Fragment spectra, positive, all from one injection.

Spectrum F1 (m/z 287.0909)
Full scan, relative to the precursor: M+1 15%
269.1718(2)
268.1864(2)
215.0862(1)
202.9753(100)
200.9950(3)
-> Ion formula probably C16H15O5+. A better scan would help confirm this. Some main peaks are unassigned, so the spectrum may be mixed. Eluted at 76.6 min. Energy setting: 35.

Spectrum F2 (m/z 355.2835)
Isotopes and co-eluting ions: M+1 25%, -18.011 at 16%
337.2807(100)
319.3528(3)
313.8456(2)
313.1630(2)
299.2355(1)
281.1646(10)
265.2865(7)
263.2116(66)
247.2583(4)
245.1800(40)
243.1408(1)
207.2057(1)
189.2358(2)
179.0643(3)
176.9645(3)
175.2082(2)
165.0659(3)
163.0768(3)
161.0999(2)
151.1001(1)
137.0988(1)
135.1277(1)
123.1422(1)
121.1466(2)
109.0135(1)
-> Ion formula probably C21H39O4+. A better scan would help confirm this. Some main peaks are unassigned, so the spectrum may be mixed. Eluted at 76.0 min. Energy setting: 35.

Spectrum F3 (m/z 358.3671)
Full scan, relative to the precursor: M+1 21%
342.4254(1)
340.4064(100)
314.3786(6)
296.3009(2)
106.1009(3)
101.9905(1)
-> Ion formula probably C22H48NO2+. Some main peaks are unassigned, so the spectrum may be mixed. Eluted at 79.6 min. Energy setting: 35.

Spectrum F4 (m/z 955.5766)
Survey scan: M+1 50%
938.4841(3)
936.9204(3)
931.4791(1)
923.8987(4)
914.7317(1)
896.7523(1)
867.3156(2)
835.2645(2)
826.5980(2)
808.7106(1)
792.6932(1)
642.4671(1)
555.4861(1)
478.3027(100) (C23H44NO9+)
477.6820(6)
461.0398(2)
460.2153(12)
337.3347(16)
-> A weak lead: LPE 18:2, C23H44NO7P, [2M+H]+. This ion alone may not settle the call. Confidence 0.61. Eluted at 79.6 min. Energy setting: 35.

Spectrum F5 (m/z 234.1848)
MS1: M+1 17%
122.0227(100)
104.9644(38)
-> Ion formula probably C15H24NO+. A better scan would help confirm this. Some main peaks are unassigned, so the spectrum may be mixed. Eluted at 80.1 min. Energy setting: 35.

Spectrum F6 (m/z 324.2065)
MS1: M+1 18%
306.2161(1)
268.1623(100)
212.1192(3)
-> Ion formula probably C20H26N3O+. A better scan would help confirm this. Some main peaks are unassigned, so the spectrum may be mixed. Eluted at 79.8 min. Energy setting: 35.

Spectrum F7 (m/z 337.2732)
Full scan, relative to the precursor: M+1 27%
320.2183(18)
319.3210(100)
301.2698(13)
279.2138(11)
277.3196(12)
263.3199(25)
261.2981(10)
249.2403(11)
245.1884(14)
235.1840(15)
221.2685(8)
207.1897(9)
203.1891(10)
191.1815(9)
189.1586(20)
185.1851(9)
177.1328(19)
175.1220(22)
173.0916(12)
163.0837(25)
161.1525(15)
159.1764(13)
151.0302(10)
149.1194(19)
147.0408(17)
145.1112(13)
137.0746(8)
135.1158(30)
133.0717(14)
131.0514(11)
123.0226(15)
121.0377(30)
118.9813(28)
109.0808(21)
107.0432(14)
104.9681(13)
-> No confident match or formula. Eluted at 79.7 min. Energy setting: 35.

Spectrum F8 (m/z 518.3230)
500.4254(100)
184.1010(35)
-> Ion formula probably C26H49NO7P+. A better scan would help confirm this. Some main peaks are unassigned, so the spectrum may be mixed. The spectrum may be mixed. Eluted at 77.2 min. Energy setting: 35.

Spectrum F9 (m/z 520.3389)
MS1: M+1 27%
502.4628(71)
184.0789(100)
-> Ion formula probably C26H51NO7P+. A better scan would help confirm this. Some main peaks are unassigned, so the spectrum may be mixed. Eluted at 81.2 min. Energy setting: 35.

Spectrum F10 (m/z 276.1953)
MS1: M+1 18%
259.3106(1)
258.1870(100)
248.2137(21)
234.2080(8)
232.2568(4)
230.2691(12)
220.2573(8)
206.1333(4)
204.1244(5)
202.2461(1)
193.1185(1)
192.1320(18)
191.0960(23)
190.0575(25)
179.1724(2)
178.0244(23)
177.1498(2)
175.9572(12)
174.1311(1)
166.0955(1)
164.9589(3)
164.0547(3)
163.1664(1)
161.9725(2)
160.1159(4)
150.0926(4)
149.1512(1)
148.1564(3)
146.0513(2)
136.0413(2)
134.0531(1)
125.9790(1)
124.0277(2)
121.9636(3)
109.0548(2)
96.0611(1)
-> Ion formula probably C17H26NO2+. Eluted at 80.8 min. Energy setting: 35.

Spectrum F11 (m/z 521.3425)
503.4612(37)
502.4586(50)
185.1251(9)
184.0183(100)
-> Ion formula probably C26H51NO7P+. What was isolated is the M+1 isotope of that ion. Eluted at 81.2 min. Energy setting: 35.

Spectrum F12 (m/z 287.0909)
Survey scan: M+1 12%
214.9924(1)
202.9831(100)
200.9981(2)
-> Ion formula probably C16H15O5+. A better scan would help confirm this. Some main peaks are unassigned, so the spectrum may be mixed. Eluted at 75.8 min. Energy setting: 35.

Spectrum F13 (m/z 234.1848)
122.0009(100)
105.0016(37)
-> Ion formula probably C15H24NO+. A better scan would help confirm this. Some main peaks are unassigned, so the spectrum may be mixed. Eluted at 80.1 min. Energy setting: 35.

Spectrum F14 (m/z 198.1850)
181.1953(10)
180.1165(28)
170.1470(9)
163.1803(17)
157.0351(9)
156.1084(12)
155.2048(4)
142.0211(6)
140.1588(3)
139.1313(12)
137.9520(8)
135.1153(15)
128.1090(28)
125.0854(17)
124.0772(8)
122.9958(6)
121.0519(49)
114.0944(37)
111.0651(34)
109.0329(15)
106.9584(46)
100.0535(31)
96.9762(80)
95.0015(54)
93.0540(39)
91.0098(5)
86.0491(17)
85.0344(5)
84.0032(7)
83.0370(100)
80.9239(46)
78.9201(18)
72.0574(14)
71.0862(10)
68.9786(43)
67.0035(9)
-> Ion formula probably C12H24NO+. Some main peaks are unassigned, so the spectrum may be mixed. Eluted at 80.4 min. Energy setting: 35.

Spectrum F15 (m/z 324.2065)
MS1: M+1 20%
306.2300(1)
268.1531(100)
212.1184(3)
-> Ion formula probably C20H26N3O+. A better scan would help confirm this. Some main peaks are unassigned, so the spectrum may be mixed. Eluted at 80.2 min. Energy setting: 35.

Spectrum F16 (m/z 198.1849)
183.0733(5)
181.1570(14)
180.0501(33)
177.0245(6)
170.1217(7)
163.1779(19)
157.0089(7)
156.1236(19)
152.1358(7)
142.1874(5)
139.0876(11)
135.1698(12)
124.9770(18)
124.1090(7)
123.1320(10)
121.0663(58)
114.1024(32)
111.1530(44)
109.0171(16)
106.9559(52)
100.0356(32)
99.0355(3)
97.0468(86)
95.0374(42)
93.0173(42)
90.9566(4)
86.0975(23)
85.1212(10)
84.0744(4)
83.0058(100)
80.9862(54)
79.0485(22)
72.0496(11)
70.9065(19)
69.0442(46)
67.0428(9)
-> Not annotated. Eluted at 77.4 min. Energy setting: 35.

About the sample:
Listed for the study as a whole: Petroselinum crispum, blank sample
Instrument: LTQ-FT (Thermo Fisher Scientific)
Sample metadata: treatment: cultivation shelf grown; tissue: root; organism: Petroselinum crispum; cultivar: Paramount
Dataset: LC-MS analysis of parsley
Accession: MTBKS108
